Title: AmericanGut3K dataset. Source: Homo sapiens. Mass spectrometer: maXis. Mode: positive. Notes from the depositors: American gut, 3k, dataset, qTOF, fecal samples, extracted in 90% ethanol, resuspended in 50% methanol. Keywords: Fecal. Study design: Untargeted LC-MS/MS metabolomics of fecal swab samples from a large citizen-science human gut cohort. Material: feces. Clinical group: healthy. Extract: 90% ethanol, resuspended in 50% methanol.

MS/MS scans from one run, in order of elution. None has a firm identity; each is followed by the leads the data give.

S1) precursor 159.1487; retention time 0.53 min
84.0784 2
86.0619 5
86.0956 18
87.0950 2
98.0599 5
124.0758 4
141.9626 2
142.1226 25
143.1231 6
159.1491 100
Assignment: Ion C8H19N2O+, likely [M+H]+ of C8H18N2O; structure open. A better scan would help confirm this.
Fragment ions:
  86.0956 C5H12N+ loss of C3H7NO
  142.1226 C8H16NO+ loss of NH3
  159.1491 precursor
Possible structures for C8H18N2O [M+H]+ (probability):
  15% C3:0 Cadaverine, CCC(=O)NCCCCCN
  3% CC(=O)CNCCCCCN (in silico)
  3% 4-amino-N-butylbutanamide, CCCCNC(=O)CCCN
  79% something else

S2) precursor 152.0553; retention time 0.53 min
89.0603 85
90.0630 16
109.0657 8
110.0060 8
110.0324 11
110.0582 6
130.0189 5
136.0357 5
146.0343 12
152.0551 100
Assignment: Ion formula C4H10NO5+; adduct and structure open. A better scan would help confirm this.

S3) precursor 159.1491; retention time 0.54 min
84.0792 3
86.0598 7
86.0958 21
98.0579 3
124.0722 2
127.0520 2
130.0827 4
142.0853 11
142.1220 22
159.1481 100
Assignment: Ion C8H19N2O+, likely [M+H]+ of C8H18N2O; structure open.
Fragment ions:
  86.0598 C4H8NO+ loss of C4H11N
  86.0958 C5H12N+ loss of C3H7NO
  142.1220 C8H16NO+ loss of NH3
  159.1481 precursor
Possible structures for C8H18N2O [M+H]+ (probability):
  16% C3:0 Cadaverine, CCC(=O)NCCCCCN
  4% CC(=O)CNCCCCCN (in silico)
  3% 4-amino-N-butylbutanamide, CCCCNC(=O)CCCN
  77% something else

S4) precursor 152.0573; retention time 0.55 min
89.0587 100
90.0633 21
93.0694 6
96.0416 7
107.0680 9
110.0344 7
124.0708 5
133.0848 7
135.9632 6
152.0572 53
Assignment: Ion formula C5H6N5O+; adduct and structure open. A better scan would help confirm this. Some main peaks are unassigned, so the spectrum may be mixed.

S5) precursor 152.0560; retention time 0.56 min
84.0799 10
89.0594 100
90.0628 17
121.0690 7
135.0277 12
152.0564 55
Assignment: Ion formula probably C4H10NO5+. A better scan would help confirm this.

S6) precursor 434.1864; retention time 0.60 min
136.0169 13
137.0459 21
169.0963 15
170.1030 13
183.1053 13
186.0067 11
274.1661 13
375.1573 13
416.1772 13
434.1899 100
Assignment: Ion formula probably C25H28N3O2S+. A better scan would help confirm this.

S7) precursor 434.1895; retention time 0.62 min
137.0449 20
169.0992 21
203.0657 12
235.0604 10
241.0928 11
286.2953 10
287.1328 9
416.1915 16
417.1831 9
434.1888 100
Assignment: Ion formula probably C25H28N3O2S+. A better scan would help confirm this.

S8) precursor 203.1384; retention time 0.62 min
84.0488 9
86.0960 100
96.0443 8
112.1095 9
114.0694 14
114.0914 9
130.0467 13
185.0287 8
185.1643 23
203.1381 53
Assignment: Ion formula probably C9H19N2O3+. Likely class: Carboxylic acids and derivatives.
Fragment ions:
  86.0960 C5H12N+
  96.0443 C5H6NO+
  114.0914 C6H12NO+ loss of C3H7NO2
  203.1381 precursor

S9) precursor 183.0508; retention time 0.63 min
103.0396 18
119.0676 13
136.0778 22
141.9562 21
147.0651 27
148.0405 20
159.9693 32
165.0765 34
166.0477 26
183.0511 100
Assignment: Ion formula probably C6H7N4O3+. A better scan would help confirm this.

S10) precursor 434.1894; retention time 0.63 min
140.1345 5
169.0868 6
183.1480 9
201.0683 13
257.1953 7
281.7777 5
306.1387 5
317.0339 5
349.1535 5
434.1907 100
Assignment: Ion formula probably C25H28N3O2S+. A better scan would help confirm this.

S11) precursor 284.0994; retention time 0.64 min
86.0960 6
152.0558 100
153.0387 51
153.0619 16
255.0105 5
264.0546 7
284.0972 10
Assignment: Tentatively Guanosine, Nc1nc2c(ncn2C2OC(CO)C(O)C2O)c(=O)[nH]1 or a related isomer (C10H13N5O5, [M+H]+).
Fragment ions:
  152.0558 C5H6N5O+
  284.0972 precursor
Possible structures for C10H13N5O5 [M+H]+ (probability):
  17% Guanosine, Nc1nc2c(ncn2C2OC(CO)C(O)C2O)c(=O)[nH]1
  83% something else

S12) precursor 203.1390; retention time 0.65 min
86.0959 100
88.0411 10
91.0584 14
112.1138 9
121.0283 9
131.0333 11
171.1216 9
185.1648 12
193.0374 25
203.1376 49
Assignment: Ion formula probably C9H19N2O3+. Likely class: Carboxylic acids and derivatives.
Fragment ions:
  86.0959 C5H12N+
  203.1376 precursor
Possible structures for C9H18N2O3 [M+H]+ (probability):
  22% Leu-ala, CC(C)CC(N)C(=O)NC(C)C(=O)O
  3% Ala-Ile, CCC(C)C(NC(=O)C(C)N)C(=O)O
  75% something else

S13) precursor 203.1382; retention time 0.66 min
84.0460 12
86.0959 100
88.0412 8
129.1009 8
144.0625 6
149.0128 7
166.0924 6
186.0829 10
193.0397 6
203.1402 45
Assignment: Ion C9H19N2O3+, likely [M+H]+ of C9H18N2O3; structure open. Likely class: Carboxylic acids and derivatives.
Fragment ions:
  86.0959 C5H12N+
  203.1402 precursor

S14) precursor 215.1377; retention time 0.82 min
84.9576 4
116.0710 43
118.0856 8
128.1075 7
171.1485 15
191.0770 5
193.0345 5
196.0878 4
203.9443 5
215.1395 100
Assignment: Ion C10H19N2O3+, likely [M+H]+ of C10H18N2O3; structure open. A better scan would help confirm this.
Fragment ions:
  116.0710 C5H10NO2+ loss of C5H9NO
  118.0856 C5H12NO2+ loss of C5H7NO
  128.1075 C7H14NO+ loss of C3H5NO2
  171.1485 C9H19N2O+ loss of CO2
  215.1395 precursor

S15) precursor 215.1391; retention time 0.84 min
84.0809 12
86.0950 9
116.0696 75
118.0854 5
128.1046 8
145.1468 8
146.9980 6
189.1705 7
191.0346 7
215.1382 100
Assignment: Ion C10H19N2O3+, likely [M+H]+ of C10H18N2O3; structure open. A better scan would help confirm this.
Fragment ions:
  84.0809 C5H10N+
  116.0696 C5H10NO2+ loss of C5H9NO
  118.0854 C5H12NO2+ loss of C5H7NO
  215.1382 precursor

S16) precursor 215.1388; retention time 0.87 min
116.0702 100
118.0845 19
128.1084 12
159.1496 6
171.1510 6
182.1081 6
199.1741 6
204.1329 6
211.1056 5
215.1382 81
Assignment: Ion C10H19N2O3+, likely [M+H]+ of C10H18N2O3; structure open. Likely class: Carboxylic acids and derivatives.
Fragment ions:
  116.0702 C5H10NO2+ loss of C5H9NO
  159.1496 C8H19N2O+ loss of C2O2
  215.1382 precursor

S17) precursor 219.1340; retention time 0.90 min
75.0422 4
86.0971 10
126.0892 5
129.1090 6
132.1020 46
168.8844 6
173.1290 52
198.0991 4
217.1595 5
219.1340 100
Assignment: Tentatively Serylleucine, CC(C)CC(NC(=O)C(N)CO)C(=O)O or a related isomer (C9H18N2O4, [M+H]+). A better scan would help confirm this.
Fragment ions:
  86.0971 C5H12N+
  132.1020 C6H14NO2+ loss of C3H5NO2
  173.1290 C8H17N2O2+ loss of CH2O2
  219.1340 precursor
Possible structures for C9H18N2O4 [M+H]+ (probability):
  41% Serylleucine, CC(C)CC(NC(=O)C(N)CO)C(=O)O
  11% CC(C)CC(NC(=O)C(O)CN)C(=O)O
  48% something else

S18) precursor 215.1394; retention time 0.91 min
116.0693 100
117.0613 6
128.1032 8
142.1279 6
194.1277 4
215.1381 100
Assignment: Ion C10H19N2O3+, likely [M+H]+ of C10H18N2O3; structure open. A better scan would help confirm this.
Fragment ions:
  116.0693 C5H10NO2+ loss of C5H9NO
  215.1381 precursor

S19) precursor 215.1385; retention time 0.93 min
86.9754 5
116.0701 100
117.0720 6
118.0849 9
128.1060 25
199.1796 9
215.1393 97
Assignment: Ion C10H19N2O3+, likely [M+H]+ of C10H18N2O3; structure open. A better scan would help confirm this.
Fragment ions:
  116.0701 C5H10NO2+ loss of C5H9NO
  128.1060 C7H14NO+ loss of C3H5NO2
  215.1393 precursor

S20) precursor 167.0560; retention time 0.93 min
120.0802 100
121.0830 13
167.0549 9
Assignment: Ion formula probably C6H7N4O2+. The call may need more than this one scan. Some main peaks are unassigned, so the spectrum may be mixed.

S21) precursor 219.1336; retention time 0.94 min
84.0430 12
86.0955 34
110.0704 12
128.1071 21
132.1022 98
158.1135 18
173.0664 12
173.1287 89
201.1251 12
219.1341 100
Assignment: Ion C9H19N2O4+, likely [M+H]+ of C9H18N2O4; structure open. Likely class: Carboxylic acids and derivatives. A better scan would help confirm this.
Fragment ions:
  86.0955 C5H12N+
  128.1071 C7H14NO+ loss of C2H5NO3
  132.1022 C6H14NO2+ loss of C3H5NO2
  173.1287 C8H17N2O2+ loss of CH2O2
  219.1341 precursor
Possible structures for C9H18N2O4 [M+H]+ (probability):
  39% Serylleucine, CC(C)CC(NC(=O)C(N)CO)C(=O)O
  12% CC(C)CC(NC(=O)C(O)CN)C(=O)O
  3% Ser-Ile, CCC(C)C(NC(=O)C(N)CO)C(=O)O
  46% something else

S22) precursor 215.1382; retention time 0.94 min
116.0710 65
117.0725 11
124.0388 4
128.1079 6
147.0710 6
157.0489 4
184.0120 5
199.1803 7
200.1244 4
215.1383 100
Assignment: Ion C10H19N2O3+, likely [M+H]+ of C10H18N2O3; structure open. Likely class: Carboxylic acids and derivatives. A better scan would help confirm this.
Fragment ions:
  116.0710 C5H10NO2+ loss of C5H9NO
  215.1383 precursor

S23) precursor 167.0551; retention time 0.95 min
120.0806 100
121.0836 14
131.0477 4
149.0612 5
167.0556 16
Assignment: Ion formula probably C6H7N4O2+. The call may need more than this one scan. Some main peaks are unassigned, so the spectrum may be mixed.

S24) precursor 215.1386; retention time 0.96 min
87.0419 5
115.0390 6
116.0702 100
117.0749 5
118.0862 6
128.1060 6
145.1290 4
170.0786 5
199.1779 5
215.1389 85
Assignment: Ion C10H19N2O3+, likely [M+H]+ of C10H18N2O3; structure open. Likely class: Carboxylic acids and derivatives. A better scan would help confirm this.
Fragment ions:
  115.0390 C5H7O3+
  116.0702 C5H10NO2+ loss of C5H9NO
  118.0862 C5H12NO2+ loss of C5H7NO
  128.1060 C7H14NO+ loss of C3H5NO2
  215.1389 precursor

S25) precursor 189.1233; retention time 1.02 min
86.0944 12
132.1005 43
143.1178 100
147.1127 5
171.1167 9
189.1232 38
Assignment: Likely Gly-Leu, CC(C)CC(NC(=O)CN)C(=O)O or a close isomer (C8H16N2O3, [M+H]+). A better scan would help confirm this.
Fragment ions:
  143.1178 C7H15N2O+ loss of CH2O2
  147.1127 C6H15N2O2+ loss of C2H2O
  189.1232 precursor
Possible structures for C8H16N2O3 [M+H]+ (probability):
  76% Gly-Leu, CC(C)CC(NC(=O)CN)C(=O)O
  3% Gly-Ile, CCC(C)C(NC(=O)CN)C(=O)O
  21% something else

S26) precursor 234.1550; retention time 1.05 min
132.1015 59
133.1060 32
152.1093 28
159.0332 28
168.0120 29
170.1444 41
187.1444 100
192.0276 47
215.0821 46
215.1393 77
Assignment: No formula scored well. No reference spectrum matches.

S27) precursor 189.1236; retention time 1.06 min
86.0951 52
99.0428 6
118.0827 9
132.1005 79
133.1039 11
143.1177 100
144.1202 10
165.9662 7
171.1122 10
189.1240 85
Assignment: Ion formula C8H17N2O3+; adduct and structure open. A better scan would help confirm this.

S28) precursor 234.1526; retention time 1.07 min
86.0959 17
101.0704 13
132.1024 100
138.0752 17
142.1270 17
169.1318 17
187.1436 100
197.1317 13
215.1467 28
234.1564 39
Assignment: Low-mass fragments fit 132.1024 C6H14NO2+, 86.0959 C5H12N+. No formula scored well. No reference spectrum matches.

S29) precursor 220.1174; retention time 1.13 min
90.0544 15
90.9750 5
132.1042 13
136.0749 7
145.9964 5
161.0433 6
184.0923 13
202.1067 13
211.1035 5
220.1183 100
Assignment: Ion C9H18NO5+, likely [M+H]+ of C9H17NO5; structure open.

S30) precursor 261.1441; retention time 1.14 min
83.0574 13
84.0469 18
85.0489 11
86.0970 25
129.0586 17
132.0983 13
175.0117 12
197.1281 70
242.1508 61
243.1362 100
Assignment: Ion formula probably C11H21N2O5+. A better scan would help confirm this.

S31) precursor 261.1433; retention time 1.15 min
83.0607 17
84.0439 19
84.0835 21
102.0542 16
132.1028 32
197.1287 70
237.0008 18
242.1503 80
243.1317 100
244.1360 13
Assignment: Ion formula probably C11H21N2O5+. A better scan would help confirm this.

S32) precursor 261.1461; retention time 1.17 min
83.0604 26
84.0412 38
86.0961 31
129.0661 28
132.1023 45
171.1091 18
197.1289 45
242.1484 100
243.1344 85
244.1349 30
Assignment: Ion formula probably C11H21N2O5+. A better scan would help confirm this.
Fragment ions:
  83.0604 C4H7N2+
  86.0961 C5H12N+
  129.0661 C5H9N2O2+
  132.1023 C6H14NO2+
  197.1289 C10H17N2O2+ loss of CH2O2 + H2O
  243.1344 C11H19N2O4+ loss of H2O
Possible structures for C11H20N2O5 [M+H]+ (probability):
  30% gamma-Glutamylleucine, CC(C)CC(NC(=O)CCC(N)C(=O)O)C(=O)O
  9% gamma-Glu-Ile, CCC(C)C(NC(=O)CCC(N)C(=O)O)C(=O)O
  61% something else

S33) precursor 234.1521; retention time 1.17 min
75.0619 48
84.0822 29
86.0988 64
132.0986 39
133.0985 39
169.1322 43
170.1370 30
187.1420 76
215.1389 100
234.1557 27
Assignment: No formula scored well. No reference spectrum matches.

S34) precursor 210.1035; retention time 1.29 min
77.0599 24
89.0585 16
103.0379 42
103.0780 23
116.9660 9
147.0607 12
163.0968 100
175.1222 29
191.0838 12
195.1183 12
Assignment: No formula scored well. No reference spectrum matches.
